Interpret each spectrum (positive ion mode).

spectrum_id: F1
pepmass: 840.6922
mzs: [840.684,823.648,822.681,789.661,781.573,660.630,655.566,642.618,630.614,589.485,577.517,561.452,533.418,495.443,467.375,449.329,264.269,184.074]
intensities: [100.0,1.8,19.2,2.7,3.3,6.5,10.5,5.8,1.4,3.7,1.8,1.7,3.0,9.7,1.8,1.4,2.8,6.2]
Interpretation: Losses from the precursor: H2O to 822.681, C6H12O6 to 660.630. No formula scored well. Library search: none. Observed at 476 s.

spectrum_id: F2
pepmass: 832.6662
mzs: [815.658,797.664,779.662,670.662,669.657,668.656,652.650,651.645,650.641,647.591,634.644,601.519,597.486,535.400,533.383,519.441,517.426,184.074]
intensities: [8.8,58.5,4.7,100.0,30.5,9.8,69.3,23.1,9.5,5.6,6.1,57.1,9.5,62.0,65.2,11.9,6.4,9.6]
assignment: [null,null,null,null,null,"C42H86NO4+",null,null,null,null,null,null,"C37H66NaO4+",null,"C30H54NaO6+",null,null,null]
Interpretation: Tentatively the lipid HexCer 42:2;O2 (C48H91NO8, [M+Na]+). Another ion of the same compound would help confirm this. Observed at 498 s.

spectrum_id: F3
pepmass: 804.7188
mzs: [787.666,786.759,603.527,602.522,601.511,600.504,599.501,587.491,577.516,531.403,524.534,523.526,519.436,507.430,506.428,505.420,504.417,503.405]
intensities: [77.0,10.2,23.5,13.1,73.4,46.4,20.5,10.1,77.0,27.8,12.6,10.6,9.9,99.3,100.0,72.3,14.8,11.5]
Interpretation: Tentative composition C52H95NNaO3+. Another ion of the same compound would help confirm this. Observed at 571 s.

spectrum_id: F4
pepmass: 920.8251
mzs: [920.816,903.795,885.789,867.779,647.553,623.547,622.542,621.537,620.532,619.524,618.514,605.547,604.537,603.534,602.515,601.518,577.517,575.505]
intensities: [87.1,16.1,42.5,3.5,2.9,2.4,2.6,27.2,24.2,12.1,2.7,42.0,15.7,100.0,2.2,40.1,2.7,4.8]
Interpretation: Losses from the precursor: H2O + NH3 to 885.789. No formula scored well. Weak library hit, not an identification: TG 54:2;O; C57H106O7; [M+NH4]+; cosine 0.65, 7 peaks. Observed at 580 s.

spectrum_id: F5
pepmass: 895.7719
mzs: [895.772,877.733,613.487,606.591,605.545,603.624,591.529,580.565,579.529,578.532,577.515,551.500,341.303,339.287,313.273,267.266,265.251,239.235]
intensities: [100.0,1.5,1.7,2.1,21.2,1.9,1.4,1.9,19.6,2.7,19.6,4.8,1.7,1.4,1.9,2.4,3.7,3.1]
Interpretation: Ion formula C56H104NaO6+; adduct and structure open. Another ion of the same compound would help confirm this. Observed at 645 s.

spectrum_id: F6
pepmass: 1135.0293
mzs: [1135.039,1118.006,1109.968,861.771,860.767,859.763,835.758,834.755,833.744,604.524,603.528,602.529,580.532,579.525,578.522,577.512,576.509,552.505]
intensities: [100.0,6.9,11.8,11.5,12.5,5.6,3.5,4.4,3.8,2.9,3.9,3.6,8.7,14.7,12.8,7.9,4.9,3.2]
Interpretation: Tentative composition C74H136NO6+. Observed at 678 s.

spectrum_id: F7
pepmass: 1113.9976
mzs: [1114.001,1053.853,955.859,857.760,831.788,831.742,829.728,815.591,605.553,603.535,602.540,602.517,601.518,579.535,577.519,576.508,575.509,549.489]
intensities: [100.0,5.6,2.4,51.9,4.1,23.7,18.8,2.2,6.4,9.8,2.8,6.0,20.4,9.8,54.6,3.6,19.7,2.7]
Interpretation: Tentative composition C71H133O8+. Another ion of the same compound would help confirm this. Observed at 680 s.

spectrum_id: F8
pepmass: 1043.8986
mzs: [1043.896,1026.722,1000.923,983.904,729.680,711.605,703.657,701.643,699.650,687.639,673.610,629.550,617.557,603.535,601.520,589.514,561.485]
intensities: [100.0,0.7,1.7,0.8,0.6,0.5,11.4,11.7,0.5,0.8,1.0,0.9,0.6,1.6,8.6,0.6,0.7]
assignment: ["C67H120NaO6+ precursor",null,null,null,"C48H89O4+","C48H80NaO2+","C44H88NaO4+",null,"C43H87O6+","C47H84NaO+","C42H82NaO4+",null,null,null,null,null,null]
Interpretation: Tentative composition C67H120NaO6+. Observed at 685 s.

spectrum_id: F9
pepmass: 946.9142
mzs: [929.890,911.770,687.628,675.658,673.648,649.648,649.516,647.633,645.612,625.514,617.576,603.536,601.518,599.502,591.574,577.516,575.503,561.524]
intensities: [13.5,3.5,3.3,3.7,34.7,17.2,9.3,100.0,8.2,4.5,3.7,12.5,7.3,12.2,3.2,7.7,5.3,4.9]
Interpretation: Losses from the precursor: NH3 to 929.890. No formula scored well. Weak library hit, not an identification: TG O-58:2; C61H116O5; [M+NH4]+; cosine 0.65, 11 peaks. Observed at 703 s.

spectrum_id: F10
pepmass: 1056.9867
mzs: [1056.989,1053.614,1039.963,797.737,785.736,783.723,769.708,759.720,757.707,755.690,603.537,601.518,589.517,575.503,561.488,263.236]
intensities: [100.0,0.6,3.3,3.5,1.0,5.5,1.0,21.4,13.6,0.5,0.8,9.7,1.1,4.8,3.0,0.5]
assignment: ["C68H130NO6+ precursor",null,"C68H127O6+ (loss of NH3)","C53H97O4+","C52H97O4+","C52H95O4+","C51H93O4+",null,"C50H93O4+",null,null,"C39H69O4+","C38H69O4+",null,null,null]
Interpretation: Ion formula C68H130NO6+; adduct and structure open. Observed at 724 s.

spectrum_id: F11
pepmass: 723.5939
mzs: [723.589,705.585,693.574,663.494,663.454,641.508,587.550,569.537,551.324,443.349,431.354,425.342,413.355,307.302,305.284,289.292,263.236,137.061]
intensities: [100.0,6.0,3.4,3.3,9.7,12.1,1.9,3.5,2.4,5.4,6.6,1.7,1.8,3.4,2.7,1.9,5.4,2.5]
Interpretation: Losses from the precursor: H2O to 705.585. Small ions: 137.061 C8H9O2+. No formula scored well. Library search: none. Observed at 734 s.

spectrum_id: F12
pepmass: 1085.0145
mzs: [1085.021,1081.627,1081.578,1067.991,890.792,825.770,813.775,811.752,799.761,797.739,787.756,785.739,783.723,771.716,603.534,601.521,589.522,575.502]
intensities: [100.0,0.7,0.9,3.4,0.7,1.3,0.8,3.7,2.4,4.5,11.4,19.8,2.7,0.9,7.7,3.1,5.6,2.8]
assignment: ["C70H134NO6+ precursor",null,null,"C70H131O6+ (loss of NH3)",null,"C55H101O4+",null,"C54H99O4+",null,"C53H97O4+","C52H99O4+","C52H97O4+","C52H95O4+",null,"C39H71O4+","C39H69O4+",null,null]
Interpretation: Tentative composition C70H134NO6+. Observed at 741 s.

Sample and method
Organism listed for the study: Homo sapiens/Rattus norvegicus
Sample: method: QTOF positive mode
Study: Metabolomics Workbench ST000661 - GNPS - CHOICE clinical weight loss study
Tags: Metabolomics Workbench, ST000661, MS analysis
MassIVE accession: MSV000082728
